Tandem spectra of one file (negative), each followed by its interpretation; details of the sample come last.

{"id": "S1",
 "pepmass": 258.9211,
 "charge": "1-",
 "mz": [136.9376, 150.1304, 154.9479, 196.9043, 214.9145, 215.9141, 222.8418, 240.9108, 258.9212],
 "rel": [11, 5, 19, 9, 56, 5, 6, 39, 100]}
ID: Reads as inorganic or metal-containing ion. RT 7.6 min. CE 77.

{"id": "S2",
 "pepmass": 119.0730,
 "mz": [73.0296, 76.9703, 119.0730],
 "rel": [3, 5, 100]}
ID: Reads as inorganic or metal-containing ion. A better scan would help confirm this. RT 7.6 min. CE 77.

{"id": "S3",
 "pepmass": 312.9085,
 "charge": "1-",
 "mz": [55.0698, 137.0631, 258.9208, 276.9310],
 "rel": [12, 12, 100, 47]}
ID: Reads as inorganic or metal-containing ion. RT 7.7 min. CE 77.

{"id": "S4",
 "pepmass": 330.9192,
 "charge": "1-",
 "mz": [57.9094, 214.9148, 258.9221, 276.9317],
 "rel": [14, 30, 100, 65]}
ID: Reads as inorganic or metal-containing ion. RT 7.7 min. CE 77.

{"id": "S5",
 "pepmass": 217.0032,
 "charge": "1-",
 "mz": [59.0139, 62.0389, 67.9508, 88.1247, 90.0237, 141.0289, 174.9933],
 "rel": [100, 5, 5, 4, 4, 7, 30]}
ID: Neutral losses: C2H2O to 174.9933. Tentative formulas, best first: C4H11O6P2- (65% of fragment height). RT 7.7 min. CE 77.

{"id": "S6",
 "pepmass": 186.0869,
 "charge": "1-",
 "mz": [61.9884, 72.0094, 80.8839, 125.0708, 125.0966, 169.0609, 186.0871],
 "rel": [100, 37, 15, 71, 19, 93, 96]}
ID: Neutral losses: NH3 to 169.0609. RT 7.7 min. CE 77.

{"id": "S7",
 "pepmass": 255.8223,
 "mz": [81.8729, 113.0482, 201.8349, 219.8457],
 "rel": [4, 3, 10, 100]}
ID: Reads as inorganic or metal-containing ion. RT 7.7 min. CE 77.

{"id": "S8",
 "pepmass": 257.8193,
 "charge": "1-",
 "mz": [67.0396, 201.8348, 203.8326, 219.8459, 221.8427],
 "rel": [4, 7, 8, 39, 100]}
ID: Reads as inorganic or metal-containing ion. RT 7.7 min. CE 77.

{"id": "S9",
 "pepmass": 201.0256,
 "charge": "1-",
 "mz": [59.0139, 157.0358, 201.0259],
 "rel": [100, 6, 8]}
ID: Tentative formulas, best first: C5H13O4S2- (58% of fragment height). RT 7.7 min. CE 77.

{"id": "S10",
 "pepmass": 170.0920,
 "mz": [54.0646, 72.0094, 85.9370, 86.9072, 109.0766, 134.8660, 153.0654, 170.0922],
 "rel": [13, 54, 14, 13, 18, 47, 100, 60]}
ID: Neutral losses: NH3 to 153.0654. RT 7.7 min. CE 77.

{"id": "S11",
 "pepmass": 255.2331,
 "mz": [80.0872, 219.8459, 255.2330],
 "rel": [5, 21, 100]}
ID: Composition C16H31O2-; not identified further. A better scan would help confirm this. RT 7.7 min. CE 77.

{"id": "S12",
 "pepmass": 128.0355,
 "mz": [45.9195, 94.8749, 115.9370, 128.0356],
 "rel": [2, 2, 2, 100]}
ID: Best ion formula, uncertain: C5H6NO3-. RT 7.7 min. CE 77.

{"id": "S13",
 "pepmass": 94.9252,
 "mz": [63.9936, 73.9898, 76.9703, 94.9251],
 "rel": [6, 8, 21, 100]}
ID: Reads as inorganic or metal-containing ion. A better scan would help confirm this. RT 7.7 min. CE 77.

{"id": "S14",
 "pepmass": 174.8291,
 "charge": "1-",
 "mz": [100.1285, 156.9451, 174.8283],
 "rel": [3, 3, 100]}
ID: Reads as inorganic or metal-containing ion. A better scan would help confirm this. RT 7.7 min. CE 77.

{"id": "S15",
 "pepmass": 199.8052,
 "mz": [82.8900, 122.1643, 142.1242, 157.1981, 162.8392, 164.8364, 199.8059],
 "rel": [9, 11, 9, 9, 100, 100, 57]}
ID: Reads as inorganic or metal-containing ion. A better scan would help confirm this. RT 7.7 min. CE 77.

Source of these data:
Organism: Escherichia coli
Acquired on: Thermo Orbitrap Exploris 240
Dose: 4x MIC
Material: bacterial cell pellet
Time: 0 h
Strain: clinical isolate
Dataset: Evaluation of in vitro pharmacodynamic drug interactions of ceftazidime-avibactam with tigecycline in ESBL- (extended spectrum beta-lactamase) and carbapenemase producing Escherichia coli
